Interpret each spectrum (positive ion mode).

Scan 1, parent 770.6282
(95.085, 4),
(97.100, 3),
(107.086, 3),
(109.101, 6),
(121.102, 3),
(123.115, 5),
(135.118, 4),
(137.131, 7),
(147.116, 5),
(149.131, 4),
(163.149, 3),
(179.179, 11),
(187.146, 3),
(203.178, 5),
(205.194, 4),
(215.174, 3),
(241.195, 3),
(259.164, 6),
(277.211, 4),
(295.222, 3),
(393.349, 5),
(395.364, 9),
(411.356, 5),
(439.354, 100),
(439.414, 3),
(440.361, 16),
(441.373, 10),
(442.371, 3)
Tentative composition C48H84NO6+. Elutes at 17.9 min.
Annotated peaks: 109.101 = C8H13+; 137.131 = C10H17+; 147.116 = C11H15+; 149.131 = C11H17+; 203.178 = C15H23+; 393.349 = C29H45+; 395.364 = C29H47+; 439.354 = C30H47O2+; 440.361 = C30H48O2+•

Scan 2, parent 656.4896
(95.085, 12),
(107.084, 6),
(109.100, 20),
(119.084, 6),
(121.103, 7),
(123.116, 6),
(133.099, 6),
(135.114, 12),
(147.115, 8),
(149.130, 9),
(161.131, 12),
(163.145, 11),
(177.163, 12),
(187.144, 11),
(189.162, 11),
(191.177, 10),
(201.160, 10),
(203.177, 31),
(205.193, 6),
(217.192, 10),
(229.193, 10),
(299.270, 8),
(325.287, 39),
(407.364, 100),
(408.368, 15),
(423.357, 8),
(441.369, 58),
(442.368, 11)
Tentative composition C40H66NO6+. Elutes at 17.7 min.
Annotated peaks: 95.085 = C7H11+; 107.084 = C8H11+; 109.100 = C8H13+; 119.084 = C9H11+; 123.116 = C9H15+; 147.115 = C11H15+; 177.163 = C13H21+; 189.162 = C14H21+; 229.193 = C17H25+; 325.287 = C24H37+; 407.364 = C30H47+; 441.369 = C30H49O2+

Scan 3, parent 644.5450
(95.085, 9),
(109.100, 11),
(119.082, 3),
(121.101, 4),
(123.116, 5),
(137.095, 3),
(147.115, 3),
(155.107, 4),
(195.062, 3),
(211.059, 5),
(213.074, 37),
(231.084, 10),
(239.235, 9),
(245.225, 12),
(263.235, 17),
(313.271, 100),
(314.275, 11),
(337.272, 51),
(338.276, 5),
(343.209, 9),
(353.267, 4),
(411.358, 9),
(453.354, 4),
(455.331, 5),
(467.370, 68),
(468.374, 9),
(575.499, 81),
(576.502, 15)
Tentative composition C37H74NO7+. Elutes at 17.6 min.
Annotated peaks: 95.085 = C7H11+; 109.100 = C8H13+; 123.116 = C9H15+; 211.059 = C10H11O5+; 213.074 = C10H13O5+; 231.084 = C10H15O6+; 239.235 = C16H31O+; 245.225 = C18H29+; 263.235 = C18H31O+; 313.271 = C19H37O3+; 337.272 = C21H37O3+; 343.209 = C18H31O6+

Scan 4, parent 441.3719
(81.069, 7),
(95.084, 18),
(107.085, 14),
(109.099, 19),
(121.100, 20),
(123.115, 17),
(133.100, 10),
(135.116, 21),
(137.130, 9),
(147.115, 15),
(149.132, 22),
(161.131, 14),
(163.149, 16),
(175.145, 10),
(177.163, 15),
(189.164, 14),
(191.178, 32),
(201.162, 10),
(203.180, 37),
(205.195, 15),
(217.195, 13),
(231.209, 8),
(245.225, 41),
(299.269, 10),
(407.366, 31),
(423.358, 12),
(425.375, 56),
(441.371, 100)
Composition C30H49O2+; not identified further. Elutes at 17.9 min.

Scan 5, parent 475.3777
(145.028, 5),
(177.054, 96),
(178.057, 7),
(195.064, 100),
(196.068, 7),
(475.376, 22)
[M+H]+ of C30H50O4; a weak lead is icosyl (E)-3-(4-hydroxy-3-methoxyphenyl)prop-2-enoate, CCCCCCCCCCCCCCCCCCCCOC(=O)C=Cc1ccc(O)c(OC)c1 or something close to it. Class: Cinnamic acids and derivatives. Elutes at 17.9 min.
Annotated peaks: 145.028 = C9H5O2+; 177.054 = C10H9O3+; 195.064 = C10H11O4+; 475.376 = C30H51O4+ precursor
Chance of each structure for C30H50O4 [M+H]+: icosyl (E)-3-(4-hydroxy-3-methoxyphenyl)prop-2-enoate, CCCCCCCCCCCCCCCCCCCCOC(=O)C=Cc1ccc(O)c(OC)c1 0.66; something else 0.34

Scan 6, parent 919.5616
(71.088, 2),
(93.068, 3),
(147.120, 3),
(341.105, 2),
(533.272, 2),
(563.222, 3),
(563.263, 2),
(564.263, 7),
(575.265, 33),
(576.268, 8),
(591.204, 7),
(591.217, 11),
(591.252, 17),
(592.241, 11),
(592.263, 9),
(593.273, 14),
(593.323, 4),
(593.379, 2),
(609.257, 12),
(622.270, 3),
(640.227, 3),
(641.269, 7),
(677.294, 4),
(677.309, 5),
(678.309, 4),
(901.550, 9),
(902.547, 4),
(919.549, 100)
Not annotated. Elutes at 17.9 min.

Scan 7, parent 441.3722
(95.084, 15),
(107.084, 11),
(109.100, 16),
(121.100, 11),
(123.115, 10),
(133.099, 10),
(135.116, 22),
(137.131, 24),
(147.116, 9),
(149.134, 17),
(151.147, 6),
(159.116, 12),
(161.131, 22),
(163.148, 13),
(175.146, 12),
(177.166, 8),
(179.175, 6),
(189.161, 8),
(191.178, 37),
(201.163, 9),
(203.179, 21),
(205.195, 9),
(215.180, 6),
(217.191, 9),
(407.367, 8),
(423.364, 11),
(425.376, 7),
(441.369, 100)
Composition C30H49O2+; not identified further. This scan alone may not settle the call. Elutes at 17.8 min.
Annotated peaks: 109.100 = C8H13+; 135.116 = C10H15+; 137.131 = C10H17+; 147.116 = C11H15+; 151.147 = C11H19+; 159.116 = C12H15+; 191.178 = C14H23+; 201.163 = C15H21+; 205.195 = C15H25+; 441.369 = C30H49O2+ precursor

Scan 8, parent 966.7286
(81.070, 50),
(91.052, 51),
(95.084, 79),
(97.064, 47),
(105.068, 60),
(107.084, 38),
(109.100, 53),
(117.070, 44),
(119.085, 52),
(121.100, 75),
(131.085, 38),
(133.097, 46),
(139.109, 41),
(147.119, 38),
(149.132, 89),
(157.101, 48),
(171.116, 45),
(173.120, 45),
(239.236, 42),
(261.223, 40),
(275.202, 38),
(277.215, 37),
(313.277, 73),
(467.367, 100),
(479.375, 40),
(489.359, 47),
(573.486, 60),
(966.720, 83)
Tentative composition C59H101NO7P+. Elutes at 17.9 min.
Annotated peaks: 95.084 = C7H11+; 97.064 = C6H9O+; 109.100 = C8H13+; 117.070 = C9H9+; 119.085 = C9H11+; 131.085 = C10H11+; 149.132 = C11H17+; 171.116 = C13H15+; 239.236 = C16H31O+; 277.215 = C18H29O2+; 966.720 = C59H101NO7P+ precursor

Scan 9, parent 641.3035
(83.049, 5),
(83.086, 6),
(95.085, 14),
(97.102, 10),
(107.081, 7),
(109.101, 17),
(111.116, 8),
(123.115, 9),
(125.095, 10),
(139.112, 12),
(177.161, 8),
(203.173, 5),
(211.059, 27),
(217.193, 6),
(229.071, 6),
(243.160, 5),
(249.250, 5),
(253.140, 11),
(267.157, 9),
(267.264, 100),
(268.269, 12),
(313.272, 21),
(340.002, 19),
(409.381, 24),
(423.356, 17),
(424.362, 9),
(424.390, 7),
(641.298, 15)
Fragments with one fitting formula: 111.116 C8H15+, 109.101 C8H13+, 107.081 C3H11N2O2+, 95.085 C7H11+, 83.049 C5H7O+. Elutes at 17.7 min.

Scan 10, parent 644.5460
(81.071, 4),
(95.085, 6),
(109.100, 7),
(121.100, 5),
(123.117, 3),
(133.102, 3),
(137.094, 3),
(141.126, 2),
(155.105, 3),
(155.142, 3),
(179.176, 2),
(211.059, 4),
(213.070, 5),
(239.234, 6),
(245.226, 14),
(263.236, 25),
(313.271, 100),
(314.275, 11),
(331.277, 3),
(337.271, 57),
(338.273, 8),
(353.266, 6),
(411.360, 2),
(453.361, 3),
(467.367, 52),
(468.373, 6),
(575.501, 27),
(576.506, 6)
Tentative composition C37H74NO7+. Elutes at 17.6 min.
Annotated peaks: 95.085 = C7H11+; 109.100 = C8H13+; 211.059 = C10H11O5+; 245.226 = C18H29+; 263.236 = C18H31O+; 313.271 = C19H37O3+; 337.271 = C21H37O3+; 353.266 = C21H37O4+

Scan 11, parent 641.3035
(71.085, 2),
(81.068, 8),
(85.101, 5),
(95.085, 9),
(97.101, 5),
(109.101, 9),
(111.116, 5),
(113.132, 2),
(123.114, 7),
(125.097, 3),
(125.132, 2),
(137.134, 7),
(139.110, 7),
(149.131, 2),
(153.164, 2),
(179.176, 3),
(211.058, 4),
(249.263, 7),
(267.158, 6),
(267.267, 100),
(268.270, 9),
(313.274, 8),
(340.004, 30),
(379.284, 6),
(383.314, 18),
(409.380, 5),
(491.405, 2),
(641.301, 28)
Fragments with one fitting formula: 95.085 C7H11+. Candidate ion formulas, none certain: C32H46N2NaO10+, score 0.10. Elutes at 17.7 min.

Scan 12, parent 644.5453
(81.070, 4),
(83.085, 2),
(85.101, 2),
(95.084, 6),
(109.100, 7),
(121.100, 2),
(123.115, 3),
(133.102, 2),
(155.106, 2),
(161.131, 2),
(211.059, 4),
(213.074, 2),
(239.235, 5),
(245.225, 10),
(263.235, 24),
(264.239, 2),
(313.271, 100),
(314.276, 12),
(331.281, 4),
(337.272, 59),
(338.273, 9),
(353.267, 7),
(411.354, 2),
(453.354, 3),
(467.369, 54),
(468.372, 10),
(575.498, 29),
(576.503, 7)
Tentative composition C37H74NO7+. Elutes at 17.6 min.
Annotated peaks: 109.100 = C8H13+; 211.059 = C10H11O5+; 239.235 = C16H31O+; 245.225 = C18H29+; 263.235 = C18H31O+; 313.271 = C19H37O3+; 337.272 = C21H37O3+; 353.267 = C21H37O4+

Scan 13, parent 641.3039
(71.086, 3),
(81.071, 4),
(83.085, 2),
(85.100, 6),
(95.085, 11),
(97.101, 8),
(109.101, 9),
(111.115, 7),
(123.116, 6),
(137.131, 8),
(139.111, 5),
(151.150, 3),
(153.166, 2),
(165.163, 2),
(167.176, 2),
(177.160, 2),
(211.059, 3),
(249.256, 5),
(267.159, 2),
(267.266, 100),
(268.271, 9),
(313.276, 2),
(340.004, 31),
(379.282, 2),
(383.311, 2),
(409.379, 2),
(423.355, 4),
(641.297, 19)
Fragments with one fitting formula: 139.111 C9H15O+, 123.116 C9H15+, 109.101 C8H13+, 97.101 C7H13+, 95.085 C7H11+, 85.100 C6H13+. Candidate ion formulas, none certain: C32H46N2NaO10+, score 0.15. Elutes at 17.7 min.

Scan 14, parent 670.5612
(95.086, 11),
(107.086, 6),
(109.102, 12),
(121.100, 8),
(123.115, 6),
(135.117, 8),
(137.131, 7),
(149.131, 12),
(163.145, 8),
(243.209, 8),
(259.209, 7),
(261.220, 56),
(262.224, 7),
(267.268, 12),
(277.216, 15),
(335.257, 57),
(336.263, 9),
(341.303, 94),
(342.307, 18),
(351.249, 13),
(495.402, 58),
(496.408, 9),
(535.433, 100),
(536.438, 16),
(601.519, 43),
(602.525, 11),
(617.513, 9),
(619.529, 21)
Composition C39H76NO7+; not identified further. Elutes at 17.8 min.
Annotated peaks: 137.131 = C10H17+; 149.131 = C11H17+; 243.209 = C18H27+; 261.220 = C18H29O+; 277.216 = C18H29O2+; 335.257 = C21H35O3+; 341.303 = C21H41O3+; 495.402 = C30H55O5+

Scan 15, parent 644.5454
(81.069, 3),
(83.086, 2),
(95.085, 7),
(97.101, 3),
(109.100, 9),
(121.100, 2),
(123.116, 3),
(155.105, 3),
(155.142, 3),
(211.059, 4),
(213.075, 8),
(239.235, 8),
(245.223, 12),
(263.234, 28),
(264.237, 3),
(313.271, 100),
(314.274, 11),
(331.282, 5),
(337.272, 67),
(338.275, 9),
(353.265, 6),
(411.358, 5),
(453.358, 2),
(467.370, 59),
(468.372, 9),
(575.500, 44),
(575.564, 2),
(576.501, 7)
Tentative composition C37H74NO7+. Elutes at 17.6 min.
Annotated peaks: 95.085 = C7H11+; 109.100 = C8H13+; 213.075 = C10H13O5+; 239.235 = C16H31O+; 263.234 = C18H31O+; 313.271 = C19H37O3+; 331.282 = C19H39O4+; 337.272 = C21H37O3+; 353.265 = C21H37O4+

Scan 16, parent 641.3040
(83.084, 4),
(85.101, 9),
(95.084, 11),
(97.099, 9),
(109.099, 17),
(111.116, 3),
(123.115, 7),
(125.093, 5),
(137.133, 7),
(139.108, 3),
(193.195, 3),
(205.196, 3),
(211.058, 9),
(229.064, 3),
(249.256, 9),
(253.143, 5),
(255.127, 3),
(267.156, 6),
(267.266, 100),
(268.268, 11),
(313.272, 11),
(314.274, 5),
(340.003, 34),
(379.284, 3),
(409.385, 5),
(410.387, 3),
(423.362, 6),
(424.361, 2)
Fragments with one fitting formula: 85.101 C6H13+. Candidate ion formulas, none certain: C32H46N2NaO10+, score 0.17. Elutes at 17.7 min.

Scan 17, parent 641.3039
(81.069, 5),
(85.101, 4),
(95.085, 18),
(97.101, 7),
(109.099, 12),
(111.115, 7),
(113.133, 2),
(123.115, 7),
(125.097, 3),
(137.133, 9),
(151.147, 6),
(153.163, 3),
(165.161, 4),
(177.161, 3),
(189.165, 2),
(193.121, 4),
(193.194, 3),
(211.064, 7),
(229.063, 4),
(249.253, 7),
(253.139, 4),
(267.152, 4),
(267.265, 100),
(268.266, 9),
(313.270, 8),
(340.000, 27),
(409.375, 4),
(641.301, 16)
Fragments with one fitting formula: 151.147 C11H19+, 97.101 C7H13+, 95.085 C7H11+. Elutes at 17.7 min.

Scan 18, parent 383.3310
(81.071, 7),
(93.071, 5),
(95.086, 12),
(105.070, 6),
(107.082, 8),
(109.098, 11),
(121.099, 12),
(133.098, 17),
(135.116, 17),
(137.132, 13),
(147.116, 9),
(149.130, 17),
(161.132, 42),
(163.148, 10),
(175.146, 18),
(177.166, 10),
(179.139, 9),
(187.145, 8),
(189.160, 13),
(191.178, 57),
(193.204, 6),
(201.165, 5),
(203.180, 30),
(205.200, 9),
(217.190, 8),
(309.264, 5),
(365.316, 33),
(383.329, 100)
Fragments with one fitting formula: 147.116 C11H15+, 135.116 C10H15+, 105.070 C8H9+, 95.086 C7H11+. Elutes at 17.7 min.

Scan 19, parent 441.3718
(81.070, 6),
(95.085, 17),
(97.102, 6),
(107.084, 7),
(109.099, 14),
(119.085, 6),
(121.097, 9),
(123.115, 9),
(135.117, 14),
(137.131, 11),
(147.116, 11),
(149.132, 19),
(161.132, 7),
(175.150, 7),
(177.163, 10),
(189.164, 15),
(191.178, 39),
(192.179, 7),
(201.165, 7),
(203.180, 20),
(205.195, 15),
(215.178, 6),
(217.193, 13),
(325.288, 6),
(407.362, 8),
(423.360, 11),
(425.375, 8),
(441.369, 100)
Composition C30H49O2+; not identified further. Class: Prenol lipids. This scan alone may not settle the call. Elutes at 17.8 min.
Annotated peaks: 81.070 = C6H9+; 95.085 = C7H11+; 107.084 = C8H11+; 119.085 = C9H11+; 137.131 = C10H17+; 147.116 = C11H15+; 149.132 = C11H17+; 177.163 = C13H21+; 191.178 = C14H23+; 215.178 = C16H23+; 217.193 = C16H25+; 325.288 = C24H37+; 423.360 = C30H47O+; 441.369 = C30H49O2+ precursor

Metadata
Sample origin: Euphorbia acanthothamnos
MS platform: maXis
Preparation in this study: Frozen whole plants ground, extracted with ethyl acetate then acetonitrile under sonication, redissolved at 10 mg/ml in methanol/acetonitrile 3:7 with ammonium formate; qTOF maXis II, ESI positive, reverse phase C18.
Study design: Pooled ethyl acetate extracts of 43 Euphorbia species from a botanical garden greenhouse were profiled by LC-MS/MS to compare specialized metabolite diversity across species and subgeneric clades. The design is a species survey with one pooled extract per species.
Material: whole plant, pooled specimens
Method: LC-MS/MS reverse phase C18, ESI positive, qTOF maXis II
Extract: ethyl acetate then acetonitrile
Setting: botanical garden greenhouse
Title: Metabolomic profiles of 43 Euphorbia species
MassIVE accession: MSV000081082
